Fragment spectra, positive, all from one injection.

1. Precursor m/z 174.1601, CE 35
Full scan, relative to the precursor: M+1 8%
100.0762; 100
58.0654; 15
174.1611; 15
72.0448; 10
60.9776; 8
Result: Likely formula C8H19N3O ([M+H]+, ion C8H20N3O+). Likely class: Carboxylic acids and derivatives. (p = 0.76). Retention 676 s.
Assigned peaks: 58.0654: C3H8N+; 72.0448: C3H6NO+; 100.0762: C5H10NO+; 174.1611: C8H20N3O+ (precursor)

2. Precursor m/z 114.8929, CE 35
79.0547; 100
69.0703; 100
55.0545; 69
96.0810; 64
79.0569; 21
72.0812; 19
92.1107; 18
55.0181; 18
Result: No annotation. The spectrum may be mixed. Retention 676 s.

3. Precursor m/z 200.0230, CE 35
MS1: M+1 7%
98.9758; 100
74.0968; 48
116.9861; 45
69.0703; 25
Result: Reads as inorganic or metal-containing ion. (p = 0.80). Retention 676 s.

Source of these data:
Organism: Vibrio cholerae
Mass spectrometer: Thermo Fusion Orbitrap
Study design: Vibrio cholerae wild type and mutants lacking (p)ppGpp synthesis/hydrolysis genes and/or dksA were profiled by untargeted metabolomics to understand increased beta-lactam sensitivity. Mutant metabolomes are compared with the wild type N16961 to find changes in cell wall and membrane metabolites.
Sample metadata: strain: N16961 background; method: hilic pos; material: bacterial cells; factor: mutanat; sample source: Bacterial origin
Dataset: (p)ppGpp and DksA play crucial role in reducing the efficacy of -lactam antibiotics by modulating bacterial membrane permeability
